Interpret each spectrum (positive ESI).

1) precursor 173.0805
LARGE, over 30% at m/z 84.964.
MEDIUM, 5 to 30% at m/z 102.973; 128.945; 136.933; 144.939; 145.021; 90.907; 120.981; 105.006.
Reads as inorganic or metal-containing ion. (p = 0.80). It comes off at 0.9 min.

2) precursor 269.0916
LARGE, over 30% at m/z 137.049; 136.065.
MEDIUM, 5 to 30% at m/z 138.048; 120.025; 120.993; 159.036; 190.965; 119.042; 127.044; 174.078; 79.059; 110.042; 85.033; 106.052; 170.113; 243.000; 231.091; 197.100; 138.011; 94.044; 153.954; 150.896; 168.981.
The ion is C10H13N4O5+. A better scan would help confirm this. Much of the strong signal is not assigned to this ion. It comes off at 0.9 min.

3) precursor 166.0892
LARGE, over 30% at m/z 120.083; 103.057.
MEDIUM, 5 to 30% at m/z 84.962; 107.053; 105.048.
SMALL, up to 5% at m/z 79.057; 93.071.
Mass differences fit CH2O2 to 120.083. Candidate ion formulas, none certain: C6H16NO2S+ 0.66. Top candidate: [M+H]+ of C6H15NO2S. Assuming C6H16NO2S+: peaks explained: 120.083 C5H14NS+, 107.053 C4H11OS+, 103.057 C5H11S+. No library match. It comes off at 0.9 min.

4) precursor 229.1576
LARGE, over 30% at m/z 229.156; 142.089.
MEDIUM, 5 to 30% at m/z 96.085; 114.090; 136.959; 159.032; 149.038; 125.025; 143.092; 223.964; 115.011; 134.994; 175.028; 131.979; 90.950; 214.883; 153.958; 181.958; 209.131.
The ion is C11H21N2O3+. A better scan would help confirm this. It comes off at 0.9 min.

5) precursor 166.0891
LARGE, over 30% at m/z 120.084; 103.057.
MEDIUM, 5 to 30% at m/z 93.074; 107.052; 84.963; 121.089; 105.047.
Mass differences fit CH2O2 to 120.084. Candidate ion formulas, none certain: C6H16NO2S+ 0.26. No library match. It comes off at 0.9 min.

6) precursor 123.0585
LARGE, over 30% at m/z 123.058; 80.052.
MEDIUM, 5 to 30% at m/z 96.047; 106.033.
Mass differences fit NH3 to 106.033, HCN to 96.047, HNCO to 80.052. No confident formula. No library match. It comes off at 0.9 min.

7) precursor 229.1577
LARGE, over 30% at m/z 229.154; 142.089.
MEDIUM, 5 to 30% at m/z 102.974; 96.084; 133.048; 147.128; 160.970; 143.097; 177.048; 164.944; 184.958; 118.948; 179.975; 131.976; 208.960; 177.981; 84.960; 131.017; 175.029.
The ion is C11H21N2O3+. A better scan would help confirm this. Much of the strong signal is not assigned to this ion. It comes off at 0.9 min.

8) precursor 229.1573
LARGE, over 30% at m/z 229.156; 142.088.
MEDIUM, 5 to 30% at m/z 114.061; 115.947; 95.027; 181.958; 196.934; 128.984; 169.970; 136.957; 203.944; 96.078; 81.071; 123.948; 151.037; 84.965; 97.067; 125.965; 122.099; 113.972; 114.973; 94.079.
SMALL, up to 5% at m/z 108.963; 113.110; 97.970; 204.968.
The ion is C11H21N2O3+. A better scan would help confirm this. It comes off at 0.9 min.

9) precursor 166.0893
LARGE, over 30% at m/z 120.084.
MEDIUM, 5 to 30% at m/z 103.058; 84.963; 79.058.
Mass differences fit CH2O2 to 120.084. Candidate ion formulas, none certain: C6H16NO2S+ 0.50. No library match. It comes off at 0.9 min.

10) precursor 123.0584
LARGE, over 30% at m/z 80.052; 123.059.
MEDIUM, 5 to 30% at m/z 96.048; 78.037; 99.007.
Mass differences fit HCN to 96.048, HNCO to 80.052, CH3NO to 78.037. No confident formula. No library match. It comes off at 0.9 min.

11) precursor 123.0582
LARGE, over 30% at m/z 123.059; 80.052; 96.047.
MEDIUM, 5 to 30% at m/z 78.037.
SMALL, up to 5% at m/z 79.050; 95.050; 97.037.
Mass differences fit HCN to 96.047, HNCO to 80.052, CH3NO to 78.037. No confident formula. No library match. It comes off at 0.9 min.

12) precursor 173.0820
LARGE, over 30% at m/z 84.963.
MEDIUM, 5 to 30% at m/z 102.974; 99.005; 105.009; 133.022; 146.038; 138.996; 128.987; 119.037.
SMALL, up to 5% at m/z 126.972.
Reads as inorganic or metal-containing ion. (p = 0.80). It comes off at 0.9 min.

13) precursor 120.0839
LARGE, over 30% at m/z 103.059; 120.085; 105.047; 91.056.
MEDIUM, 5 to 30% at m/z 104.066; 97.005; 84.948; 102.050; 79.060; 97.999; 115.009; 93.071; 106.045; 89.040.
The ion is C5H14NS+. A better scan would help confirm this. (p = 0.97). It comes off at 0.9 min.
Annotated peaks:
- 91.056 C4H11S+ (loss of CH3N)
- 103.059 C5H11S+ (loss of NH3)
- 120.085 C5H14NS+ precursor

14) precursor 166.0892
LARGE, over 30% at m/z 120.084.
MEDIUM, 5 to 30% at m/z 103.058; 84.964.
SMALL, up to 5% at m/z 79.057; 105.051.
Mass differences fit CH2O2 to 120.084. Candidate ion formulas, none certain: C6H16NO2S+ 0.69. Top candidate: [M+H]+ of C6H15NO2S. Assuming C6H16NO2S+: fragments: 120.084 C5H14NS+, 103.058 C5H11S+. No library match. It comes off at 1.0 min.

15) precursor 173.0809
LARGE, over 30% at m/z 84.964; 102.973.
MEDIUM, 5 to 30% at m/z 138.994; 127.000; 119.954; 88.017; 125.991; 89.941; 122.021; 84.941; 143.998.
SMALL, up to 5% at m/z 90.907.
Best ion formula, uncertain: C8H13O4+. A better scan would help confirm this. Much of the strong signal is not assigned to this ion. It comes off at 1.0 min.

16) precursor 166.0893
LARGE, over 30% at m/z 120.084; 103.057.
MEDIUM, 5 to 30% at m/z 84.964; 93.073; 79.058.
Mass differences fit CH2O2 to 120.084. Candidate ion formulas, none certain: C6H16NO2S+ 0.18. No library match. It comes off at 1.0 min.

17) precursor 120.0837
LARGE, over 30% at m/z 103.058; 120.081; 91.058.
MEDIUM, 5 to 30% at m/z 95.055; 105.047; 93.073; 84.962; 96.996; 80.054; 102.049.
Mass differences fit NH3 to 103.058, HCN to 93.073. Candidate ion formulas, none certain: C5H14NS+ 0.69. Top candidate: [M+H]+ of C5H13NS. Assuming C5H14NS+: fragments: 103.058 C5H11S+, 91.058 C4H11S+. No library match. It comes off at 1.0 min.

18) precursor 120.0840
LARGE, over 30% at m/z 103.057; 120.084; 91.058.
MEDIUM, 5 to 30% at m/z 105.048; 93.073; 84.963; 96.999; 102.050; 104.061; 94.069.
The ion is C5H14NS+. A better scan would help confirm this. (p = 0.98). It comes off at 1.0 min.
Annotated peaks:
- 91.058 C4H11S+ (loss of CH3N)
- 103.057 C5H11S+ (loss of NH3)
- 120.084 C5H14NS+ precursor

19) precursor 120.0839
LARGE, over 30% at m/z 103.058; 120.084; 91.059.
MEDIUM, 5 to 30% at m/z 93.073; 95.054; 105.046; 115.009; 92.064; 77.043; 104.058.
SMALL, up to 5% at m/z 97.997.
The ion is C5H14NS+. A better scan would help confirm this. (p = 0.98). It comes off at 1.0 min.
Annotated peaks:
- 77.043 C3H9S+ (loss of C2H5N)
- 91.059 C4H11S+ (loss of CH3N)
- 103.058 C5H11S+ (loss of NH3)
- 120.084 C5H14NS+ precursor

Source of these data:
Source: Mus musculus
Acquired on: maXis
Health: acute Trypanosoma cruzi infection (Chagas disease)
Material: heart tissue
Data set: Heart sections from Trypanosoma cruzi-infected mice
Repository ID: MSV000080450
